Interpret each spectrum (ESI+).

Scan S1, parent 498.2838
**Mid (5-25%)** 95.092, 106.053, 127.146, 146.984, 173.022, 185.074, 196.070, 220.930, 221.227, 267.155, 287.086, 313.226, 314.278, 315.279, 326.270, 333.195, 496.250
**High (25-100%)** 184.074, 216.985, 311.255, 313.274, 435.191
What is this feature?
Ion formula probably C22H45NO9P+. Confidence 0.54. RT 350 s.
Annotated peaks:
  m/z 326.270 C19H36NO3+
  m/z 313.274 C19H37O3+
  m/z 311.255 C19H35O3+
  m/z 287.086 C9H20O8P+
  m/z 267.155 C15H23O4+
  m/z 221.227 C16H29+
  m/z 146.984 C4H4O4P+

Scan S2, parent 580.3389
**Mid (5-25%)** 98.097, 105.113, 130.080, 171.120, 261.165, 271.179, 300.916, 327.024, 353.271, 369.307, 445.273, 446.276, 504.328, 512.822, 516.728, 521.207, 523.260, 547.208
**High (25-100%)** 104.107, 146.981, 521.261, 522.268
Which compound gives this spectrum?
Tentatively the lipid LPC 21:4 (C29H52NO7P, [M+Na]+). Another ion of the same compound would help confirm this. Confidence 0.56. RT 380 s.
Annotated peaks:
  m/z 521.261 C26H43NaO7P+
  m/z 369.307 C24H42NaO+
  m/z 353.271 C21H37O4+
  m/z 261.165 C20H21+
  m/z 146.981 C2H5NaO4P+
  m/z 104.107 C5H14NO+
  m/z 98.097 C6H12N+

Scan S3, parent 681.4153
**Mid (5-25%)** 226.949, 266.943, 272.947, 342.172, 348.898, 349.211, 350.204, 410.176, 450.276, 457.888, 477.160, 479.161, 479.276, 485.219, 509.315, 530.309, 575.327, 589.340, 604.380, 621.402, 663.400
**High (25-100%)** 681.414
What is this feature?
Ion formula probably C42H58NaO6+. Another ion of the same compound would help confirm this. RT 476 s.

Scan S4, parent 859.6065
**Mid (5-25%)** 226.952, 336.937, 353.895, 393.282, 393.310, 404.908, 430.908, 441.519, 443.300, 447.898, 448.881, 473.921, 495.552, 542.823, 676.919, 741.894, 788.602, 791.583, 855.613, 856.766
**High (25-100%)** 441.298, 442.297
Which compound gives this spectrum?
Ion formula probably C52H84NaO8+. A better scan would help confirm this. Confidence 0.90. RT 577 s.
Annotated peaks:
  m/z 495.552 C34H71O+

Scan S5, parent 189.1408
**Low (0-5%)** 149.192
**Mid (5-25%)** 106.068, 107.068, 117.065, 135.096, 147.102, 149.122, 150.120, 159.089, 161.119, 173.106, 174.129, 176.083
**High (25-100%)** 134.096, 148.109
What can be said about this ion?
Ion formula probably C12H17N2+. A better scan would help confirm this. Confidence 0.86. RT 624 s.
Annotated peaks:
  m/z 173.106 C11H13N2+
  m/z 159.089 C10H11N2+
  m/z 134.096 C9H12N+

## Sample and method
Species named by the depositors: Scleractinia
Mass spectrometer: maXis
Preparation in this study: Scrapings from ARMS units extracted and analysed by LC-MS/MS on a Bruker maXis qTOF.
Sample: method: maXis qTOF LC-MS; setting: coral reef with pH gradient, Papua New Guinea; material: ARMS unit scrapings
Project: Papua New Guinea pH gradient ARMS
MassIVE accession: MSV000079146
